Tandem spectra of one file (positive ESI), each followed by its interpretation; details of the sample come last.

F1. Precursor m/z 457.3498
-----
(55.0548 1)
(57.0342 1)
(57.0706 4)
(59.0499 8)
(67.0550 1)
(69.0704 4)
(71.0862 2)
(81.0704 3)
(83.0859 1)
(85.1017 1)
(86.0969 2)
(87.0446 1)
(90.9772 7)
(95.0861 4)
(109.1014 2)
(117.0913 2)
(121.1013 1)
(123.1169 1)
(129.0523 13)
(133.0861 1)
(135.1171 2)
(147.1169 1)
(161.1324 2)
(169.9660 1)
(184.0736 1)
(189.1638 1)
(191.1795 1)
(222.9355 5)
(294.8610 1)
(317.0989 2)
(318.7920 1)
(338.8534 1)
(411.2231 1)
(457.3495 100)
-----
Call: By mass alone: 161.1324 C12H17+, 147.1169 C11H15+, 135.1171 C10H15+, 133.0861 C6H13O3+, 123.1169 C9H15+, 121.1013 C9H13+, 117.0913 C6H13O2+, 109.1014 C8H13+, 95.0861 C7H11+, 87.0446 C4H7O2+, 86.0969 C5H12N+, 85.1017 C6H13+, 83.0859 C6H11+, 81.0704 C6H9+, 71.0862 C5H11+, 69.0704 C5H9+, 67.0550 C5H7+, 59.0499 C3H7O+, 57.0706 C4H9+, 57.0342 C3H5O+, 55.0548 C4H7+. Formula: undetermined. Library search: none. It comes off at 47.7 min.

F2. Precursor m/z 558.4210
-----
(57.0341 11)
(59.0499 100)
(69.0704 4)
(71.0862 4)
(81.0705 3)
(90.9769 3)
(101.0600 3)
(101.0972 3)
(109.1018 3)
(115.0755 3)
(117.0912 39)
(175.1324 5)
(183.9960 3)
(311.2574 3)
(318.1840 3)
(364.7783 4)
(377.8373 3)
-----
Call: [M+NH4]+ of C27H56O10; best candidate, uncertain: PPG (9), CC(O)COC(C)COC(C)COC(C)COC(C)COC(C)COC(C)COC(C)COC(C)CO. Class: Organooxygen compounds. It comes off at 47.7 min.
Fragment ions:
- 117.0912 C6H13O2+
- 59.0499 C3H7O+
- 57.0341 C3H5O+
Ranked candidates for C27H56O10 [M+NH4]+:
- PPG (9), CC(O)COC(C)COC(C)COC(C)COC(C)COC(C)COC(C)COC(C)COC(C)CO: 58%
- none of these: 42%

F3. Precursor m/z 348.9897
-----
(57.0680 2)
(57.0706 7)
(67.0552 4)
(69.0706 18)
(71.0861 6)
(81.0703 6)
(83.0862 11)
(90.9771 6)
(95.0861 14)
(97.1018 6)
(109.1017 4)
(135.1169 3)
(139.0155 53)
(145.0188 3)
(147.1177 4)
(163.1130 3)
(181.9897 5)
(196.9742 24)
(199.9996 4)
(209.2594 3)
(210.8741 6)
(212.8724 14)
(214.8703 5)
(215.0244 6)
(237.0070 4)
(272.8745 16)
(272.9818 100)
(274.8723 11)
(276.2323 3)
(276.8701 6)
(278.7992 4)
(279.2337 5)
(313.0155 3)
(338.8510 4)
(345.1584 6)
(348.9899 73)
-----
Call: Likely Tris(1-chloro-2-propyl)phosphate, CC(CCl)OP(=O)(OC(C)CCl)OC(C)CCl or a close isomer (C9H18Cl3O4P, [M+Na]+). Class: Organic phosphoric acids and derivatives. It comes off at 47.7 min.
Fragment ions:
- 348.9899 C9H18Cl3NaO4P+ (precursor)
- 272.9818 C6H13Cl2NaO4P+
- 97.1018 C7H13+
- 95.0861 C7H11+
- 83.0862 C6H11+
- 81.0703 C6H9+
- 71.0861 C5H11+
- 69.0706 C5H9+
- 67.0552 C5H7+
- 57.0706 C4H9+
Ranked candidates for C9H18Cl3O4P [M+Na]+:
- Tris(1-chloro-2-propyl)phosphate, CC(CCl)OP(=O)(OC(C)CCl)OC(C)CCl: 29%
- Tris(3-chloropropyl) phosphate, O=P(OCCCCl)(OCCCCl)OCCCCl: 5%
- bis(1-chloropropan-2-yl) 2-chloropropyl phosphate, CC(Cl)COP(=O)(OC(C)CCl)OC(C)CCl: 4%
- Tris(2-chloropropyl) phosphate, CC(Cl)COP(=O)(OCC(C)Cl)OCC(C)Cl: 3%
- none of these: 59%

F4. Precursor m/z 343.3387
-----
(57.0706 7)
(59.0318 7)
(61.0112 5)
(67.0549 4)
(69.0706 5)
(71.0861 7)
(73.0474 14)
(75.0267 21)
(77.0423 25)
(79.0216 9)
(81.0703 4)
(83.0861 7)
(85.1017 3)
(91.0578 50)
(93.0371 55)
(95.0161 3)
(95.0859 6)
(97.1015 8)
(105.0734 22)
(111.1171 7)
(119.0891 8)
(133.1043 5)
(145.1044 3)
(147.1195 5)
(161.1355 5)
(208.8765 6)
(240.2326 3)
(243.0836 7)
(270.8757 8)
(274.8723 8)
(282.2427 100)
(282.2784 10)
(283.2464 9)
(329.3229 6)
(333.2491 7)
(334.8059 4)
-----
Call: By mass alone: 111.1171 C8H15+, 97.1015 C7H13+, 95.0859 C7H11+, 83.0861 C6H11+, 71.0861 C5H11+, 69.0706 C5H9+, 57.0706 C4H9+. Formula: undetermined. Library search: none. It comes off at 47.7 min.

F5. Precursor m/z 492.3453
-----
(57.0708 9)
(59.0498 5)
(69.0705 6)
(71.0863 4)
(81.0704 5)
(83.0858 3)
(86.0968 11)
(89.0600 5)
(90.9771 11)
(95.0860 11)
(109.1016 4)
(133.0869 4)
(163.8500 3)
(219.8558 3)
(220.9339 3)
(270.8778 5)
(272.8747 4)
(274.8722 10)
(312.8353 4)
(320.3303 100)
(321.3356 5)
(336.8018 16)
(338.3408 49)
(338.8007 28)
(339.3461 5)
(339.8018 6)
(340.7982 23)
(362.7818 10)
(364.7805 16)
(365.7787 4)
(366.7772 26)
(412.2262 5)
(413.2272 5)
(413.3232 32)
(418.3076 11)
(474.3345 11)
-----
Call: Ion formula probably C25H51NO6P+. Another ion of the same compound would help confirm this. It comes off at 47.7 min.

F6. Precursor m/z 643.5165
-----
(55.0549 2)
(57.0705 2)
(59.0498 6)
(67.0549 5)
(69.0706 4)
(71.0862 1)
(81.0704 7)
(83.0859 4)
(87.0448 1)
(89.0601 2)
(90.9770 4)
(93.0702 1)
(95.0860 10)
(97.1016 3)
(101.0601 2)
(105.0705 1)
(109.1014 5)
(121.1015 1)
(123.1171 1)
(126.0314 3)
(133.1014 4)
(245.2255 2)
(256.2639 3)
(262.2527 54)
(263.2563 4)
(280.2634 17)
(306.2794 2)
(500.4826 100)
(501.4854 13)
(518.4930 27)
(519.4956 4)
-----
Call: Tentatively CCCCCCCCCC=CCCC=CC(O)C(COP(=O)(O)CCN)NC(=O)CCCCCCCCCCCCCCC or a related isomer (C36H71N2O5P, [M+H]+). Class: Sphingolipids. It comes off at 47.7 min.
Fragment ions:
- 518.4930 C34H64NO2+
- 500.4826 C34H62NO+
- 280.2634 C18H34NO+
- 262.2527 C18H32N+
- 109.1014 C8H13+
- 95.0860 C7H11+
- 81.0704 C6H9+
- 67.0549 C5H7+
- 59.0498 C3H7O+
Ranked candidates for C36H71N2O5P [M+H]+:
- CCCCCCCCCC=CCCC=CC(O)C(COP(=O)(O)CCN)NC(=O)CCCCCCCCCCCCCCC: 38%
- none of these: 62%

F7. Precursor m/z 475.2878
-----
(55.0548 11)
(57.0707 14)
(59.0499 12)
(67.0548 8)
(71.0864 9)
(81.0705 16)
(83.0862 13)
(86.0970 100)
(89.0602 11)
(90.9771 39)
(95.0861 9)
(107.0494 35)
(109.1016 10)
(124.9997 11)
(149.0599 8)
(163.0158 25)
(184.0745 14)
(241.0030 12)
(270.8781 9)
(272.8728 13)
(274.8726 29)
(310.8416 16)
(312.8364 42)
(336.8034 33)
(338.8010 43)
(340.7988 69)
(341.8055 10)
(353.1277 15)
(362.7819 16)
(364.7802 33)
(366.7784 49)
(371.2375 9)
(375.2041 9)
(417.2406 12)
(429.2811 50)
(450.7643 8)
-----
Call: By mass alone: 109.1016 C8H13+, 107.0494 C7H7O+, 95.0861 C7H11+, 89.0602 C4H9O2+, 86.0970 C5H12N+, 83.0862 C6H11+, 81.0705 C6H9+, 67.0548 C5H7+, 59.0499 C3H7O+, 57.0707 C4H9+, 55.0548 C4H7+. Formula: undetermined. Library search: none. It comes off at 47.7 min.

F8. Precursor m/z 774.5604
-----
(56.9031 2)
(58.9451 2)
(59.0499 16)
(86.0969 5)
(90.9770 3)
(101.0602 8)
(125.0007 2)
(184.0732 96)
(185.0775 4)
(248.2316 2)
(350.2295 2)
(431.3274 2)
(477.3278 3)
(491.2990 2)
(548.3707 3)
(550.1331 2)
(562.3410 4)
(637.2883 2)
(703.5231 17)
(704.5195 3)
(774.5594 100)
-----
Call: By mass alone: 101.0602 C5H9O2+, 86.0969 C5H12N+. Formula: undetermined. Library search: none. It comes off at 47.7 min.

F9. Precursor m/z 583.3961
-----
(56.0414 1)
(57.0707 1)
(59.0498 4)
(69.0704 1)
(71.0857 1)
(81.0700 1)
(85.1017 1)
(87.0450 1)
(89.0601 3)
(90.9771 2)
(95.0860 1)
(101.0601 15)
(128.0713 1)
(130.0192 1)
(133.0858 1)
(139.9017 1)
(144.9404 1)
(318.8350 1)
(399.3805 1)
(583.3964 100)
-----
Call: By mass alone: 101.0601 C5H9O2+, 89.0601 C4H9O2+, 59.0498 C3H7O+. Often a marker: 89.0601 (polyethylene glycol unit); isomers are possible. Candidate ion formulas, none certain: C31H55N2O8+ 0.09. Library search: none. It comes off at 47.7 min.

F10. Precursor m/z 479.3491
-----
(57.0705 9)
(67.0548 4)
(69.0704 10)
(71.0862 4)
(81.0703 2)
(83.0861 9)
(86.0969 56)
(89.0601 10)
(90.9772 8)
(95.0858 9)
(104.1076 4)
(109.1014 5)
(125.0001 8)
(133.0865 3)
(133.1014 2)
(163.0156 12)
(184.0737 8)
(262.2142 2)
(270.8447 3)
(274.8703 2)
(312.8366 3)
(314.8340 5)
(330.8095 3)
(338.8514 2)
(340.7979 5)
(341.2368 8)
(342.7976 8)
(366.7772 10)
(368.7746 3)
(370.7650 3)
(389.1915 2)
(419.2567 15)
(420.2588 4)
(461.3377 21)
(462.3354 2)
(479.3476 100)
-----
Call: By mass alone: 109.1014 C8H13+, 104.1076 C5H14NO+, 95.0858 C7H11+, 89.0601 C4H9O2+, 86.0969 C5H12N+, 83.0861 C6H11+, 71.0862 C5H11+, 69.0704 C5H9+, 67.0548 C5H7+, 57.0705 C4H9+. Often a marker: 89.0601 (polyethylene glycol unit); isomers are possible. Candidate ion formulas, none certain: C27H47N2O5+ 0.20. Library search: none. It comes off at 47.8 min.

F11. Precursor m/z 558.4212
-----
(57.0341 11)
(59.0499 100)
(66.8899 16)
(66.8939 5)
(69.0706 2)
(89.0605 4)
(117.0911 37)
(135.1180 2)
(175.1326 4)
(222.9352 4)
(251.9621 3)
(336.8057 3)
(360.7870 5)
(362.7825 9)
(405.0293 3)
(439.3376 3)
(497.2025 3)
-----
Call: [M+NH4]+ of C27H56O10; best candidate, uncertain: PPG (9), CC(O)COC(C)COC(C)COC(C)COC(C)COC(C)COC(C)COC(C)COC(C)CO. Class: Organooxygen compounds. It comes off at 47.8 min.
Fragment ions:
- 117.0911 C6H13O2+
- 89.0605 C4H9O2+
- 59.0499 C3H7O+
- 57.0341 C3H5O+
Ranked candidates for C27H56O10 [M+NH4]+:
- PPG (9), CC(O)COC(C)COC(C)COC(C)COC(C)COC(C)COC(C)COC(C)COC(C)CO: 57%
- none of these: 43%

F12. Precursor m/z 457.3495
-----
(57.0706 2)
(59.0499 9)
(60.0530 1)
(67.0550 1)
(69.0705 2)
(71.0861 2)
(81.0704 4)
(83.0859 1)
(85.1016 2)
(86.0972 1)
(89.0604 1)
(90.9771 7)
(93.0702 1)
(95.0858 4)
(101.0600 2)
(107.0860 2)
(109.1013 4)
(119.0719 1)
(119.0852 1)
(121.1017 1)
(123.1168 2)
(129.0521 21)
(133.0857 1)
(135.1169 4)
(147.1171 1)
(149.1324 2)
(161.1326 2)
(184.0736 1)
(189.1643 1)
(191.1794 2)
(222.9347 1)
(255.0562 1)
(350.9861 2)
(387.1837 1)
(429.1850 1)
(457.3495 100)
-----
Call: By mass alone: 161.1326 C12H17+, 149.1324 C11H17+, 135.1169 C10H15+, 123.1168 C9H15+, 109.1013 C8H13+, 107.0860 C8H11+, 101.0600 C5H9O2+, 95.0858 C7H11+, 86.0972 C5H12N+, 85.1016 C6H13+, 83.0859 C6H11+, 81.0704 C6H9+, 71.0861 C5H11+, 69.0705 C5H9+, 67.0550 C5H7+, 59.0499 C3H7O+, 57.0706 C4H9+. Formula: undetermined. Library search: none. It comes off at 47.8 min.

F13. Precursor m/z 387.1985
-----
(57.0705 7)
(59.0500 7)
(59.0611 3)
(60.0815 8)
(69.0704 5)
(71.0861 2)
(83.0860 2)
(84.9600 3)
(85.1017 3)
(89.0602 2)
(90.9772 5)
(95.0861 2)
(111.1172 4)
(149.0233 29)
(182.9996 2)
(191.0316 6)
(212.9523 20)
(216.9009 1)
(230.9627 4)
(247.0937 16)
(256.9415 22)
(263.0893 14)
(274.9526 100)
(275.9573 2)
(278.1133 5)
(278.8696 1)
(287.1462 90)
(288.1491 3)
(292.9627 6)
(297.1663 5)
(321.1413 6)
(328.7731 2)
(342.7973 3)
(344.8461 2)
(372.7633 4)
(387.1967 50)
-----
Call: By mass alone: 69.0704 C5H9+, 60.0815 C3H10N+, 57.0705 C4H9+. Formula: undetermined. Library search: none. It comes off at 47.8 min.

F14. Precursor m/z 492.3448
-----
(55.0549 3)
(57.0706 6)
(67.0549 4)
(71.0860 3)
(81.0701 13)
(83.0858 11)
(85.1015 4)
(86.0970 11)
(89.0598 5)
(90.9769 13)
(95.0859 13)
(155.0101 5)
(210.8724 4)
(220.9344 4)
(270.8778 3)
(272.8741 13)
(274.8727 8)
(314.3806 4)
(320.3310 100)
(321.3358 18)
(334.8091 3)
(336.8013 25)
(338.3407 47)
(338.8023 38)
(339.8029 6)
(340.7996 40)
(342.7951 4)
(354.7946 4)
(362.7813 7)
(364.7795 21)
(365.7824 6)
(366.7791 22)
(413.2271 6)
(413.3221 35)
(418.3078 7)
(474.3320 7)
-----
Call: Ion formula probably C25H51NO6P+. Another ion of the same compound would help confirm this. It comes off at 47.8 min.

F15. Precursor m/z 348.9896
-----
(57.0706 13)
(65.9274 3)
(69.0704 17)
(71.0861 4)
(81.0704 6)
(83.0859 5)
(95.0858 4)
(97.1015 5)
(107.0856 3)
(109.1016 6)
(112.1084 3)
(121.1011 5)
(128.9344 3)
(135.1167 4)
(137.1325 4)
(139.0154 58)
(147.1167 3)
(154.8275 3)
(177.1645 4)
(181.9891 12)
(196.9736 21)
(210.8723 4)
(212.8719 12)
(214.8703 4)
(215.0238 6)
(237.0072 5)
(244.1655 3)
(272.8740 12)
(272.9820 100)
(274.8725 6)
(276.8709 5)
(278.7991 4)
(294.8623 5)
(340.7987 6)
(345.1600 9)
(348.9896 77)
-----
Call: Likely Tris(1-chloro-2-propyl)phosphate, CC(CCl)OP(=O)(OC(C)CCl)OC(C)CCl or a close isomer (C9H18Cl3O4P, [M+Na]+). Class: Organic phosphoric acids and derivatives. It comes off at 47.8 min.
Fragment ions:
- 348.9896 C9H18Cl3NaO4P+ (precursor)
- 121.1011 C9H13+
- 109.1016 C8H13+
- 97.1015 C7H13+
- 95.0858 C7H11+
- 83.0859 C6H11+
- 81.0704 C6H9+
- 71.0861 C5H11+
- 69.0704 C5H9+
- 57.0706 C4H9+
Ranked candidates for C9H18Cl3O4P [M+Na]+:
- Tris(1-chloro-2-propyl)phosphate, CC(CCl)OP(=O)(OC(C)CCl)OC(C)CCl: 29%
- Tris(3-chloropropyl) phosphate, O=P(OCCCCl)(OCCCCl)OCCCCl: 5%
- bis(1-chloropropan-2-yl) 2-chloropropyl phosphate, CC(Cl)COP(=O)(OC(C)CCl)OC(C)CCl: 4%
- Tris(2-chloropropyl) phosphate, CC(Cl)COP(=O)(OCC(C)Cl)OCC(C)Cl: 3%
- none of these: 59%

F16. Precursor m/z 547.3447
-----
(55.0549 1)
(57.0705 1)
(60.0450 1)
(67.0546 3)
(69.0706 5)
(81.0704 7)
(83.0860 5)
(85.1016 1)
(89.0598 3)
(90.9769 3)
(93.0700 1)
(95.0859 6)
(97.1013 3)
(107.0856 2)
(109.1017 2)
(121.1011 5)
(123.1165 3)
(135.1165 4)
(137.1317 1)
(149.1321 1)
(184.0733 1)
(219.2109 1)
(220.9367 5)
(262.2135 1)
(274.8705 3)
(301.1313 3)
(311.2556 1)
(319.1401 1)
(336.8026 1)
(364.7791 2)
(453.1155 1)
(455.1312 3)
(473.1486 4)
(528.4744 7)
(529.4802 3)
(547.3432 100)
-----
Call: By mass alone: 121.1011 C9H13+, 109.1017 C8H13+, 107.0856 C8H11+, 97.1013 C7H13+, 95.0859 C7H11+, 93.0700 C7H9+, 89.0598 C4H9O2+, 85.1016 C6H13+, 83.0860 C6H11+, 81.0704 C6H9+, 69.0706 C5H9+, 67.0546 C5H7+, 60.0450 C2H6NO+, 57.0705 C4H9+, 55.0549 C4H7+. Often a marker: 89.0598 (polyethylene glycol unit); isomers are possible. Formula: undetermined. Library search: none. It comes off at 47.8 min.

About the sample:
Organism: Bathymodiolus azoricus
Instrument: Q Exactive
Preparation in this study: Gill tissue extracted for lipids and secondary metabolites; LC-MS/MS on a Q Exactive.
Material: gill tissue
Data set: Bathymodiolus comp
